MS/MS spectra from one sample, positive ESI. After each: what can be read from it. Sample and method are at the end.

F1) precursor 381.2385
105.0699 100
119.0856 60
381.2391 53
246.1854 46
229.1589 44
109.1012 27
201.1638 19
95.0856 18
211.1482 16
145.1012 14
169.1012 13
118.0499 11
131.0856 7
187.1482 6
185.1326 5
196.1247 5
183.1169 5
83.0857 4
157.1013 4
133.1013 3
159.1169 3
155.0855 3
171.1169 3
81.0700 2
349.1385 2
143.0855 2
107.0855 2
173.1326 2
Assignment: Formula candidates: C20H33N2O5+ (95% of fragment height). Under C20H33N2O5+: assigned ions: 246.1854 C16H24NO+, 229.1589 C16H21O+, 201.1638 C15H21+, 187.1482 C14H19+, 185.1326 C14H17+, 183.1169 C14H15+, 169.1012 C13H13+, 145.1012 C11H13+, 131.0856 C10H11+, 119.0856 C9H11+, 118.0499 C4H8NO3+, 109.1012 C8H13+, 105.0699 C8H9+, 95.0856 C7H11+. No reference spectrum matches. Eluted at 5.4 min.

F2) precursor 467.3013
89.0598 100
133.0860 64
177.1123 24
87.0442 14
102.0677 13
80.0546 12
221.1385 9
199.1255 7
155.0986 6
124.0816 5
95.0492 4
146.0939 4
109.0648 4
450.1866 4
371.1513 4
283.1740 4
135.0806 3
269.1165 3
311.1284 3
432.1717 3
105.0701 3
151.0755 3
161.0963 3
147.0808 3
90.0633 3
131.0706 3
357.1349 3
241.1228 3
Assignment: By mass alone: 133.0860 C6H13O3+, 89.0598 C4H9O2+, 87.0442 C4H7O2+. Formula candidates: C26H43O7+ (65% of fragment height). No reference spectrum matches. Eluted at 5.5 min.

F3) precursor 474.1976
361.1292 100 C19H21O7+
407.1320 95
379.1404 92
421.1439 87
439.1591 87 C21H27O10+ (H2O + NH3 lost)
393.1566 74
389.1237 66 C20H21O8+ (CH11NO3 lost)
315.1238 65 C18H19O5+
347.1135 63 C18H19O7+
301.1084 61
333.1348 60
343.1184 59 C19H19O6+
273.1134 57
329.1032 56 C18H17O6+
319.1191 56
425.1447 55 C20H25O10+ (CH7NO lost)
375.1453 52
167.0704 49 C9H11O3+
287.0927 48
259.0969 46 C15H15O4+
109.0648 45 C7H9O+
95.0493 43 C6H7O+
153.0549 43 C8H9O3+
231.1018 43 C14H15O3+
287.1288 43
347.1503 42
217.0867 42 C13H13O3+
215.1073 41 C14H15O2+
Assignment: C21H32NO11+; most likely C21H28O11 as [M+NH4]+. No structure assigned. Estimated probability 0.90. Eluted at 5.5 min.

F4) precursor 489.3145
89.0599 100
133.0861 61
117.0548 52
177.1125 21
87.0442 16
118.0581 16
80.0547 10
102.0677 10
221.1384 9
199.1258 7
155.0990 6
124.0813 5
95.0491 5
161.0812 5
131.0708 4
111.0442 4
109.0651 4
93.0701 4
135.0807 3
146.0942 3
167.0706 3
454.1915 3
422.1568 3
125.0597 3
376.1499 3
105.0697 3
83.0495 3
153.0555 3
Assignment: By mass alone: 133.0861 C6H13O3+, 117.0548 C5H9O3+, 95.0491 C6H7O+, 89.0599 C4H9O2+, 87.0442 C4H7O2+. No confident formula. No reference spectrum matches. Eluted at 5.5 min.

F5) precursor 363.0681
315.0648 100 C12H15N2O6S+ (CH4S lost)
144.0657 92 C6H10NO3+
112.0394 71 C5H6NO2+
198.0220 42 C8H8NO3S+
84.0446 25 C4H6NO+
331.1285 18
271.1083 16
170.0271 14 C7H8NO2S+
257.0930 14
154.0499 13 C7H8NO3+
226.0171 12 C9H8NO4S+
303.1337 11
246.0256 9 C9H12NO3S2+
222.0257 8 C7H12NO3S2+
223.0717 8 C10H11N2O4+
181.0609 7 C8H9N2O3+
142.0500 7 C6H8NO3+
90.0550 7 C3H8NO2+
229.0972 6
126.0550 6 C6H8NO2+
227.0489 5 C9H11N2O3S+
255.0432 5 C10H11N2O4S+
140.0166 5 C6H6NOS+
275.0520 4 C10H15N2O3S2+ (C3H4O3 lost)
286.1074 4
165.9960 4
287.0697 4
318.1343 4
Assignment: C13H19N2O6S2+; most likely C13H18N2O6S2 as [M+H]+. No structure assigned. Estimated probability 0.87. Eluted at 5.6 min.

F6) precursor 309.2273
117.0911 100 C6H13O2+
175.1332 18 C9H19O3+
231.1010 13
203.1066 12
189.0908 11
277.1150 11
291.1317 10
249.1108 9
161.0963 8 C11H13O+
291.1605 8
309.2257 7 C15H33O6+ (precursor)
175.0754 7
217.1217 7
217.0847 7
171.0806 7
115.0756 6 C6H11O2+
119.0857 6 C9H11+
185.0963 6
231.1368 6
157.1014 6 C12H13+
159.1170 6 C12H15+
143.0857 6 C11H11+
245.1161 6
99.0806 6 C6H11O+
263.1273 6
147.0805 6 C10H11O+
133.1014 6 C10H13+
107.0855 6 C8H11+
Assignment: C15H33O6+; most likely C15H32O6 as [M+H]+. No structure assigned. Estimated probability 0.76. Eluted at 5.6 min.
Candidates for C15H32O6 [M+H]+, with the chance of each: PPG (5), CC(O)COC(C)COC(C)COC(C)COC(C)CO: 21%; CC(O)COC(C)COCC(C)OCC(C)OCC(C)O: 6%; CC(O)COCC(C)OC(C)COCC(C)OC(C)CO: 4%; none of these: 69%

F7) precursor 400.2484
400.2485 100 C24H34NO4+ (precursor)
215.1670 37 C15H21N+•
200.1434 17 C14H18N+
214.1591 8 C15H20N+
270.2218 4 C19H28N+
365.1602 4
187.1356 3
347.1491 3
212.1435 2 C15H18N+
144.0809 2 C10H10N+
333.1339 2
287.1278 2 C17H19O4+
319.1543 2
365.1221 2
305.1387 2
383.1706 2
259.1330 2 C16H19O3+
305.1022 2
245.1173 1
351.1445 1
337.1280 1
186.1276 1
315.1227 1
301.1436 1
273.1122 1
337.1651 1
319.1177 1
383.1330 1
Assignment: Tentative composition C24H34NO4+. Estimated probability 0.90. Eluted at 5.6 min.

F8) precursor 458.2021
423.1684 100
405.1544 81 C21H25O8+ (2 H2O + NH3 lost)
345.1337 79 C19H21O6+
363.1444 72 C19H23O7+ (C2H9NO3 lost)
391.1393 70 C20H23O8+ (CH9NO2 lost)
377.1601 61 C20H25O7+ (CH7NO3 lost)
373.1284 54 C20H21O7+ (CH11NO3 lost)
299.1280 53 C18H19O4+
285.1124 50
409.1523 50
317.1389 49 C18H21O5+
359.1494 49 C20H23O6+ (CH9NO4 lost)
331.1178 48 C18H19O6+
303.1230 47
257.1173 46
327.1228 42 C19H19O5+
271.1331 39
243.1022 35 C15H15O3+
271.0969 35
395.1762 34
313.1073 34 C18H17O5+
331.1547 33 C19H23O5+
349.1285 33 C18H21O7+
231.1019 32 C14H15O3+
377.1220 31
109.0648 31 C7H9O+
215.1072 29 C14H15O2+
229.1226 29 C15H17O2+
Assignment: C21H32NO10+; most likely C21H28O10 as [M+NH4]+. No structure assigned. Estimated probability 0.95. Eluted at 5.7 min.

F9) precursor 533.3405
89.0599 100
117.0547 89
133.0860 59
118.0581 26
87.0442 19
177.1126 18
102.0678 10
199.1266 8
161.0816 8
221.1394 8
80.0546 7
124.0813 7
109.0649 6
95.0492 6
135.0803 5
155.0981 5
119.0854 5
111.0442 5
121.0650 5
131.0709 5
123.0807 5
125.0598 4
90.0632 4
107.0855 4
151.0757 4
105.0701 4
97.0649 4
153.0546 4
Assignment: By mass alone: 133.0860 C6H13O3+, 117.0547 C5H9O3+, 109.0649 C7H9O+, 95.0492 C6H7O+, 89.0599 C4H9O2+, 87.0442 C4H7O2+. No confident formula. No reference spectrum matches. Eluted at 5.7 min.

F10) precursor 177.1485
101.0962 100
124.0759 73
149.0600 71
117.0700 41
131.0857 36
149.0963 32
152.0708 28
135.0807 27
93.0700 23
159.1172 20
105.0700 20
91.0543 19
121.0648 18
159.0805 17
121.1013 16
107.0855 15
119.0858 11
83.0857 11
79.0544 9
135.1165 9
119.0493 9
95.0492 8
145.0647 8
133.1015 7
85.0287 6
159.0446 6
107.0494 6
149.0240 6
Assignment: C9H21O3+; most likely C9H20O3 as [M+H]+. No structure assigned. Much of the strong signal is not assigned to this ion. Eluted at 5.7 min.

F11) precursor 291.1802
107.0856 100 C8H11+
167.1068 90
149.0962 89 C10H13O+
139.1118 61 C9H15O+
121.1012 48 C9H13+
93.0700 26 C7H9+
159.0654 26 C7H11O4+
113.0598 26 C6H9O2+
97.0649 24 C6H9O+
85.0286 22 C4H5O2+
101.0598 20 C5H9O2+
79.0545 18 C6H7+
111.0441 17 C6H7O2+
105.0700 16 C8H9+
131.0856 16 C10H11+
129.0547 16 C6H9O3+
241.1436 13 C13H21O4+ (CH6O2 lost)
125.0962 11 C8H13O+
171.0653 10
115.0390 10 C5H7O3+
99.0441 10 C5H7O2+
223.1329 10 C13H19O3+ (CH8O3 lost)
83.0493 9 C5H7O+
95.0856 9 C7H11+
125.0598 8 C7H9O2+
135.0806 8 C9H11O+
123.0805 8 C8H11O+
103.0390 7 C4H7O3+
Assignment: C14H27O6+; most likely C14H26O6 as [M+H]+. No structure assigned. Estimated probability 0.88. Eluted at 5.8 min.

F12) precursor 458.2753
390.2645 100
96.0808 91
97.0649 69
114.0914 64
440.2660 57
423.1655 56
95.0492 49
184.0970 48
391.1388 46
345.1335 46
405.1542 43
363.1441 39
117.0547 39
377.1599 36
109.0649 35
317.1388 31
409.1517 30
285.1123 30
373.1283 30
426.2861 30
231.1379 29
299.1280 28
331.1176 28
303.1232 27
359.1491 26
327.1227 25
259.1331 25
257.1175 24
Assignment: Tentative composition C23H40NO8+. Eluted at 5.8 min.

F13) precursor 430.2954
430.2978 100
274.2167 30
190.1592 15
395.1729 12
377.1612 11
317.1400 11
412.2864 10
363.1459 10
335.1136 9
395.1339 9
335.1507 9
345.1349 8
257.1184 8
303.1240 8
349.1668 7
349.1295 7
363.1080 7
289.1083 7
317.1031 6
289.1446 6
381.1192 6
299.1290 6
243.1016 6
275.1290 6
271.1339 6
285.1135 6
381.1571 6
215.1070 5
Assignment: Tentative composition C26H40NO4+. Eluted at 5.8 min.

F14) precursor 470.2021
435.1638 100
417.1486 62
357.1331 57 C20H21O6+
375.1446 57 C20H23O7+ (C2H9NO3 lost)
389.1600 55 C21H25O7+ (CH7NO3 lost)
403.1377 52
453.1790 45
329.1390 43 C19H21O5+
421.1512 41
311.1278 38 C19H19O4+
297.1125 38
315.1228 36
385.1262 35
407.1743 34
357.1709 32 C21H25O5+
371.1490 32 C21H23O6+ (CH9NO4 lost)
269.1174 32
283.1330 30
343.1174 28 C19H19O6+
339.1226 28 C20H19O5+
343.1547 27 C20H23O5+
361.1279 26 C19H21O7+
241.1228 26 C16H17O2+
287.1281 25 C17H19O4+
109.0649 25 C7H9O+
393.1547 25 C20H25O8+ (C2H7NO2 lost)
255.1021 24 C16H15O3+
339.1599 24 C21H23O4+
Assignment: C22H32NO10+; most likely C22H28O10 as [M+NH4]+. No structure assigned. Estimated probability 0.97. Eluted at 5.9 min.

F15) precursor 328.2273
229.1827 100 C16H23N+•
328.2272 89 C21H30NO2+ (precursor)
214.1591 24 C15H20N+
293.1386 8
311.1491 5
275.1282 4
296.1497 3
233.1174 3
247.1329 3
279.1230 2
265.1436 2
261.1124 2
296.1138 2
Assignment: Tentative composition C21H30NO2+. Estimated probability 0.80. Eluted at 5.9 min.

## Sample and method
Instrument: Q Exactive
Study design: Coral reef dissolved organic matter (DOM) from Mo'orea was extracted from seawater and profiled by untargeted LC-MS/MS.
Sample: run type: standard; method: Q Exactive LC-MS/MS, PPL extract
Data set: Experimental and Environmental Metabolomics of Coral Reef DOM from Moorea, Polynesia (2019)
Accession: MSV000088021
